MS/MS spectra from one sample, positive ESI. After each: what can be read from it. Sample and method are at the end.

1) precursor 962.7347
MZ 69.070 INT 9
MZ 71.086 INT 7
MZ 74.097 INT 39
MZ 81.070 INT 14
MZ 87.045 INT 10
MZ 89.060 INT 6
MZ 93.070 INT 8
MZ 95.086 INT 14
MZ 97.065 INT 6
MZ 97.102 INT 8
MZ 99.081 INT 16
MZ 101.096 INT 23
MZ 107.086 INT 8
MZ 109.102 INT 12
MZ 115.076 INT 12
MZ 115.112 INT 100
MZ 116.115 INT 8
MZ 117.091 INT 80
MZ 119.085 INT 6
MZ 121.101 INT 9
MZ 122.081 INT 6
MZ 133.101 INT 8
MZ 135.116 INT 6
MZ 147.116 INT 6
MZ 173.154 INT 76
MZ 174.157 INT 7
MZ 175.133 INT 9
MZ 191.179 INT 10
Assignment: By mass alone: 173.154 C10H21O2+, 122.081 C4H12NO3+, 119.085 C9H11+, 117.091 C6H13O2+, 115.112 C7H15O+, 115.076 C6H11O2+, 109.102 C8H13+, 107.086 C8H11+, 101.096 C6H13O+, 99.081 C6H11O+, 97.102 C7H13+, 97.065 C6H9O+, 95.086 C7H11+, 93.070 C7H9+, 89.060 C4H9O2+, 87.045 C4H7O2+, 81.070 C6H9+, 74.097 C4H12N+, 71.086 C5H11+, 69.070 C5H9+. RT 10.5 min.

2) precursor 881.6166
MZ 67.055 INT 8 [C5H7+]
MZ 69.071 INT 6 [C5H9+]
MZ 74.097 INT 35
MZ 79.055 INT 4 [C6H7+]
MZ 81.070 INT 14 [C6H9+]
MZ 83.086 INT 3 [C6H11+]
MZ 87.045 INT 3 [C4H7O2+]
MZ 93.070 INT 6 [C7H9+]
MZ 95.086 INT 14 [C7H11+]
MZ 97.954 INT 4
MZ 105.070 INT 3 [C8H9+]
MZ 107.086 INT 6 [C8H11+]
MZ 109.101 INT 10 [C8H13+]
MZ 119.086 INT 5 [C9H11+]
MZ 121.101 INT 8
MZ 123.117 INT 5
MZ 133.102 INT 4
MZ 135.117 INT 6
MZ 145.101 INT 3
MZ 147.117 INT 4
MZ 149.132 INT 3 [C11H17+]
MZ 161.132 INT 4 [C12H17+]
MZ 165.091 INT 8 [C10H13O2+]
MZ 173.132 INT 4 [C13H17+]
MZ 191.179 INT 4 [C14H23+]
MZ 261.220 INT 4
MZ 279.232 INT 5 [C18H31O2+]
MZ 881.616 INT 100 [precursor]
Assignment: Ion formula C44H90NaO15+; adduct and structure open. Likely class: Organooxygen compounds. This ion alone may not settle the call. Estimated probability 0.90. RT 10.5 min.

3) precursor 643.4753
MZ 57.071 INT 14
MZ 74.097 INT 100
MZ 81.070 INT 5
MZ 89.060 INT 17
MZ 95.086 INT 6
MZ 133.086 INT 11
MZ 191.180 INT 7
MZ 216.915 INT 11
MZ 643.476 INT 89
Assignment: Ion formula C34H68NaO9+; adduct and structure open. This ion alone may not settle the call. RT 10.6 min.

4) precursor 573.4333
MZ 55.055 INT 2 [C4H7+]
MZ 57.071 INT 3 [C4H9+]
MZ 67.055 INT 3 [C5H7+]
MZ 69.070 INT 3 [C5H9+]
MZ 74.097 INT 17
MZ 81.070 INT 6 [C6H9+]
MZ 93.070 INT 4 [C7H9+]
MZ 95.086 INT 9 [C7H11+]
MZ 97.102 INT 2 [C7H13+]
MZ 105.070 INT 3 [C8H9+]
MZ 107.086 INT 4 [C8H11+]
MZ 109.102 INT 7 [C8H13+]
MZ 119.086 INT 4 [C9H11+]
MZ 121.101 INT 5
MZ 123.117 INT 2
MZ 133.101 INT 2
MZ 135.117 INT 3
MZ 147.117 INT 3
MZ 149.132 INT 3 [C11H17+]
MZ 163.148 INT 5 [C12H19+]
MZ 173.133 INT 2 [C13H17+]
MZ 177.165 INT 3 [C13H21+]
MZ 191.179 INT 9 [C14H23+]
MZ 201.164 INT 2 [C15H21+]
MZ 215.179 INT 2 [C16H23+]
MZ 303.311 INT 2
MZ 303.349 INT 2
MZ 573.434 INT 100 [precursor]
Assignment: Ion formula C30H62NaO8+; adduct and structure open. This ion alone may not settle the call. Estimated probability 0.96. RT 10.6 min.

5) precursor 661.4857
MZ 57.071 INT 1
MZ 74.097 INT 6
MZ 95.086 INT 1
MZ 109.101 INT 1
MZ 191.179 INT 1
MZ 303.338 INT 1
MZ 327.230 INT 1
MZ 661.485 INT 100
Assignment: Ion formula C34H70NaO10+; adduct and structure open. This ion alone may not settle the call. RT 10.6 min.

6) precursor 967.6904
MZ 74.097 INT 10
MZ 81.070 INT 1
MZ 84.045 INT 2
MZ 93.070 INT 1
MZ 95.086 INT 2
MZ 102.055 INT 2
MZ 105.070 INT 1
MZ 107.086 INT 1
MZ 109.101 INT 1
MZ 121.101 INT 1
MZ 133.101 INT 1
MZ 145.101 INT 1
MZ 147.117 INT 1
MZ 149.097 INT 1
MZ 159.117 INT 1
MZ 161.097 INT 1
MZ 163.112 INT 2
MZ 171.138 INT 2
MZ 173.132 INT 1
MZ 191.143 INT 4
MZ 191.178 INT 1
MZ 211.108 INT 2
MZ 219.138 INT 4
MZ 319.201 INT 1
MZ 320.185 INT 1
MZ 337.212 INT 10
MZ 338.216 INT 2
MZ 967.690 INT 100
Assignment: By mass alone: 173.132 C13H17+, 171.138 C10H19O2+, 163.112 C11H15O+, 149.097 C10H13O+, 109.101 C8H13+, 107.086 C8H11+, 105.070 C8H9+, 102.055 C4H8NO2+, 95.086 C7H11+, 93.070 C7H9+, 84.045 C4H6NO+, 81.070 C6H9+. RT 10.5 min.

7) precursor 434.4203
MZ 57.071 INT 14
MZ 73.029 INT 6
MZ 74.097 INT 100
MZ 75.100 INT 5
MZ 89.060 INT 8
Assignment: By mass alone: 89.060 C4H9O2+, 74.097 C4H12N+. RT 10.5 min.

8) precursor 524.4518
MZ 57.071 INT 100 [C4H9+]
MZ 58.074 INT 5
MZ 59.050 INT 36 [C3H7O+]
MZ 69.070 INT 5 [C5H9+]
MZ 71.086 INT 96 [C5H11+]
MZ 72.089 INT 6
MZ 74.097 INT 19
MZ 85.102 INT 58 [C6H13+]
MZ 86.105 INT 4
MZ 89.060 INT 41
MZ 97.102 INT 4 [C7H13+]
MZ 99.117 INT 9 [C7H15+]
MZ 113.133 INT 5 [C8H17+]
MZ 117.091 INT 10 [C6H13O2+]
MZ 133.086 INT 21
MZ 151.096 INT 4 [C6H15O4+]
Assignment: Likely formula C28H58O7 ([M+NH4]+, ion C28H62NO7+). This scan alone may not settle the call. Estimated probability 0.92. RT 10.5 min.
Chance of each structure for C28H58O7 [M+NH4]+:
  CCCCCCCCCCCCOCC(C)OCC(C)OCC(C)OCC(C)OCCOCCO (0.11)
  CCCCCCCCCCOCC(C)OCC(C)OCC(C)OCC(C)OCC(C)OCC(C)O (in silico) (0.08)
  something else (0.81)

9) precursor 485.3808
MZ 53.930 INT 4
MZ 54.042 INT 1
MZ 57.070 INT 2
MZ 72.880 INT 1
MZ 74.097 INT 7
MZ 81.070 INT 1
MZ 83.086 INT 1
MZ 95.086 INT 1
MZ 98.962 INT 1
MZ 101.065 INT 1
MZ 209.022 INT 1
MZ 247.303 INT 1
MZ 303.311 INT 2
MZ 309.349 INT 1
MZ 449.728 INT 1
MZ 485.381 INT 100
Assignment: Ion formula C26H54NaO6+; adduct and structure open. This ion alone may not settle the call. RT 10.6 min.

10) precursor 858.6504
MZ 67.055 INT 10 [C5H7+]
MZ 69.071 INT 16 [C5H9+]
MZ 71.086 INT 13 [C5H11+]
MZ 73.065 INT 5 [C4H9O+]
MZ 74.097 INT 100
MZ 79.055 INT 6 [C6H7+]
MZ 81.070 INT 17 [C6H9+]
MZ 83.086 INT 14 [C6H11+]
MZ 85.102 INT 9 [C6H13+]
MZ 87.044 INT 7 [C4H7O2+]
MZ 89.060 INT 38 [C4H9O2+]
MZ 93.070 INT 9 [C7H9+]
MZ 95.086 INT 18 [C7H11+]
MZ 97.101 INT 12 [C7H13+]
MZ 105.070 INT 5 [C8H9+]
MZ 107.086 INT 5 [C8H11+]
MZ 109.101 INT 13 [C8H13+]
MZ 111.117 INT 5 [C8H15+]
MZ 117.091 INT 5 [C6H13O2+]
MZ 119.086 INT 6 [C9H11+]
MZ 121.101 INT 11
MZ 123.117 INT 5
MZ 133.086 INT 10
MZ 133.101 INT 6
MZ 135.117 INT 7
MZ 147.117 INT 5
MZ 191.179 INT 9 [C14H23+]
MZ 297.240 INT 4
Assignment: Best ion formula, uncertain: C44H92NO14+. This scan alone may not settle the call. Estimated probability 0.88. RT 10.6 min.

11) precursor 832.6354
MZ 69.071 INT 7 [C5H9+]
MZ 71.086 INT 38 [C5H11+]
MZ 73.065 INT 11 [C4H9O+]
MZ 74.097 INT 76
MZ 81.070 INT 7 [C6H9+]
MZ 83.086 INT 6 [C6H11+]
MZ 85.102 INT 21 [C6H13+]
MZ 87.045 INT 14 [C4H7O2+]
MZ 89.060 INT 100 [C4H9O2+]
MZ 90.064 INT 6
MZ 93.070 INT 5 [C7H9+]
MZ 95.086 INT 6 [C7H11+]
MZ 97.102 INT 6 [C7H13+]
MZ 107.086 INT 4 [C8H11+]
MZ 109.101 INT 4 [C8H13+]
MZ 117.091 INT 7 [C6H13O2+]
MZ 121.065 INT 5 [C8H9O+]
MZ 121.101 INT 4
MZ 133.086 INT 29
MZ 171.138 INT 94 [C10H19O2+]
MZ 172.141 INT 5
MZ 177.112 INT 8 [C8H17O4+]
MZ 191.180 INT 5 [C14H23+]
Assignment: Best ion formula, uncertain: C42H90NO14+. Estimated probability 0.86. RT 10.5 min.

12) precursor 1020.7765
MZ 71.086 INT 8 [C5H11+]
MZ 74.097 INT 30
MZ 81.070 INT 12 [C6H9+]
MZ 87.045 INT 16 [C4H7O2+]
MZ 89.060 INT 6 [C4H9O2+]
MZ 93.070 INT 4 [C7H9+]
MZ 95.086 INT 9 [C7H11+]
MZ 97.065 INT 5 [C6H9O+]
MZ 97.101 INT 7 [C7H13+]
MZ 99.081 INT 13 [C6H11O+]
MZ 101.097 INT 20 [C6H13O+]
MZ 105.071 INT 4 [C8H9+]
MZ 107.086 INT 6 [C8H11+]
MZ 109.101 INT 5 [C8H13+]
MZ 115.076 INT 12 [C6H11O2+]
MZ 115.112 INT 100 [C7H15O+]
MZ 116.115 INT 7
MZ 117.091 INT 75 [C6H13O2+]
MZ 118.095 INT 5
MZ 119.085 INT 5 [C9H11+]
MZ 121.101 INT 5
MZ 122.081 INT 4
MZ 135.117 INT 5
MZ 157.122 INT 5 [C9H17O2+]
MZ 173.154 INT 80 [C10H21O2+]
MZ 174.157 INT 8
MZ 175.133 INT 9 [C9H19O3+]
MZ 191.179 INT 6 [C14H23+]
Assignment: Best ion formula, uncertain: C52H110NO17+. Estimated probability 0.64. RT 10.6 min.

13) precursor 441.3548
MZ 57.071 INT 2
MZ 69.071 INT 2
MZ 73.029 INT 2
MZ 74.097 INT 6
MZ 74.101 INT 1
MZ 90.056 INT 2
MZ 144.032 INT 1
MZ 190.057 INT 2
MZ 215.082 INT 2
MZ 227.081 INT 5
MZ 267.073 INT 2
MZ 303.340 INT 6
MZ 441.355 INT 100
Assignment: Ion formula C24H50NaO5+; adduct and structure open. This ion alone may not settle the call. RT 10.6 min.

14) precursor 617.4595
MZ 57.071 INT 1 [C4H9+]
MZ 74.097 INT 5
MZ 81.071 INT 1 [C6H9+]
MZ 83.086 INT 1 [C6H11+]
MZ 95.086 INT 1 [C7H11+]
MZ 107.086 INT 1 [C8H11+]
MZ 109.101 INT 1 [C8H13+]
MZ 121.101 INT 1
MZ 123.117 INT 1
MZ 147.116 INT 1
MZ 163.148 INT 1 [C12H19+]
MZ 173.132 INT 1 [C13H17+]
MZ 191.179 INT 1 [C14H23+]
MZ 255.211 INT 1 [C19H27+]
MZ 617.459 INT 100 [precursor]
Assignment: Likely formula C32H66O9 ([M+Na]+, ion C32H66NaO9+). This ion alone may not settle the call. Estimated probability 0.79. RT 10.6 min.

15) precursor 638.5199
MZ 55.055 INT 10 [C4H7+]
MZ 57.071 INT 15 [C4H9+]
MZ 67.055 INT 6 [C5H7+]
MZ 69.071 INT 25 [C5H9+]
MZ 71.086 INT 9 [C5H11+]
MZ 73.065 INT 6 [C4H9O+]
MZ 74.097 INT 18
MZ 81.070 INT 11 [C6H9+]
MZ 83.086 INT 23 [C6H11+]
MZ 85.102 INT 5 [C6H13+]
MZ 87.045 INT 6 [C4H7O2+]
MZ 89.060 INT 100
MZ 90.064 INT 5
MZ 95.086 INT 12 [C7H11+]
MZ 97.102 INT 22 [C7H13+]
MZ 109.102 INT 7 [C8H13+]
MZ 111.117 INT 11 [C8H15+]
MZ 133.086 INT 40
MZ 177.112 INT 9
Assignment: [M+NH4]+ of C34H68O9; a weak lead is CCCCCCCCC=CCCCCCCCCOCCOCCOCCOCCOCCOCCOCCOCCO or something close to it. Estimated probability 0.53. RT 10.6 min.
Chance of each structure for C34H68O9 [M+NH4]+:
  CCCCCCCCC=CCCCCCCCCOCCOCCOCCOCCOCCOCCOCCOCCO (0.53)
  CCCCCCCCC=CCCCCCCCCC(O)COCCOCCOCCOCCOCCOCCOCCO (0.06)
  something else (0.41)

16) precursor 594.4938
MZ 55.055 INT 11 [C4H7+]
MZ 57.071 INT 15 [C4H9+]
MZ 67.055 INT 6 [C5H7+]
MZ 69.071 INT 25 [C5H9+]
MZ 71.086 INT 8 [C5H11+]
MZ 73.065 INT 6 [C4H9O+]
MZ 74.097 INT 11
MZ 81.070 INT 10 [C6H9+]
MZ 83.086 INT 22 [C6H11+]
MZ 85.102 INT 5 [C6H13+]
MZ 87.045 INT 5 [C4H7O2+]
MZ 89.060 INT 100
MZ 90.063 INT 5
MZ 95.086 INT 11 [C7H11+]
MZ 97.102 INT 21 [C7H13+]
MZ 109.102 INT 7 [C8H13+]
MZ 111.117 INT 10 [C8H15+]
MZ 133.086 INT 39
MZ 177.112 INT 9
Assignment: [M+NH4]+ of C32H64O8; a weak lead is CCCCCCCCC=CCCCCCCCCOCCOCCOCCOCCOCCOCCOCCO or something close to it. Likely class: Organooxygen compounds. Estimated probability 0.61. RT 10.6 min.
Chance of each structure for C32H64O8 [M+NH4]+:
  CCCCCCCCC=CCCCCCCCCOCCOCCOCCOCCOCCOCCOCCO (0.61)
  something else (0.39)

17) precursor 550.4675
MZ 55.055 INT 10 [C4H7+]
MZ 57.071 INT 15 [C4H9+]
MZ 67.055 INT 6 [C5H7+]
MZ 69.070 INT 24 [C5H9+]
MZ 71.086 INT 9 [C5H11+]
MZ 73.065 INT 5 [C4H9O+]
MZ 74.097 INT 11
MZ 81.070 INT 10 [C6H9+]
MZ 83.086 INT 23 [C6H11+]
MZ 85.102 INT 5 [C6H13+]
MZ 87.044 INT 4 [C4H7O2+]
MZ 89.060 INT 100
MZ 90.063 INT 5
MZ 95.086 INT 10 [C7H11+]
MZ 97.102 INT 19 [C7H13+]
MZ 109.101 INT 6 [C8H13+]
MZ 111.117 INT 10 [C8H15+]
MZ 133.086 INT 35
MZ 177.112 INT 8
Assignment: [M+NH4]+ of C30H60O7; a weak lead is CCCCCCCCC=CCCCCCCCCOCCOCCOCCOCCOCCOCCO or something close to it. Estimated probability 0.63. RT 10.6 min.
Chance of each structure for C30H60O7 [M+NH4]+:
  CCCCCCCCC=CCCCCCCCCOCCOCCOCCOCCOCCOCCO (0.63)
  something else (0.37)

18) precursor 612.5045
MZ 57.071 INT 100 [C4H9+]
MZ 58.074 INT 5
MZ 59.050 INT 32 [C3H7O+]
MZ 69.070 INT 5 [C5H9+]
MZ 71.086 INT 91 [C5H11+]
MZ 72.089 INT 5
MZ 74.097 INT 20
MZ 83.086 INT 4 [C6H11+]
MZ 85.102 INT 55 [C6H13+]
MZ 89.060 INT 50
MZ 95.086 INT 4 [C7H11+]
MZ 97.101 INT 4 [C7H13+]
MZ 99.117 INT 9 [C7H15+]
MZ 113.133 INT 7 [C8H17+]
MZ 117.091 INT 9 [C6H13O2+]
MZ 133.086 INT 24
MZ 177.112 INT 5
MZ 191.179 INT 4 [C14H23+]
MZ 239.149 INT 4 [C10H23O6+]
Assignment: [M+NH4]+ of C32H66O9; a weak lead is CCCCCCCCCCCCOCC(C)OCC(C)OCC(C)OCC(C)OCCOCCOCCOCCO or something close to it. Estimated probability 0.56. RT 10.5 min.
Chance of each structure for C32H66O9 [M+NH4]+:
  CCCCCCCCCCCCOCC(C)OCC(C)OCC(C)OCC(C)OCCOCCOCCOCCO (0.56)
  something else (0.44)

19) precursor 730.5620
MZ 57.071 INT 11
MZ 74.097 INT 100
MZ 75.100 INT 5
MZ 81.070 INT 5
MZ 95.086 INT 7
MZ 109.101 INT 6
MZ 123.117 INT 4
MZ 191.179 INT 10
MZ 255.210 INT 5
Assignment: Tentative formulas, best first: C44H76NO7+ 0.74. If right, neutral C44H75NO7, [M+H]+. Under C44H76NO7+: peaks explained: 191.179 C14H23+, 109.101 C8H13+, 95.086 C7H11+, 81.070 C6H9+, 74.097 C4H12N+, 57.071 C4H9+. RT 10.5 min.

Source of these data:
Source given for the study: environmental samples
Acquired on: Q Exactive HF
Preparation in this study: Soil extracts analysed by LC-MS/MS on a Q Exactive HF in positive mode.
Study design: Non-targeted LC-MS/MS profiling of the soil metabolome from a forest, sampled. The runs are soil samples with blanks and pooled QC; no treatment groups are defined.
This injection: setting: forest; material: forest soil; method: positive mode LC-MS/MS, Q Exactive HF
Title: Tuebingen Forest Soil Meta-Metabolome
Repository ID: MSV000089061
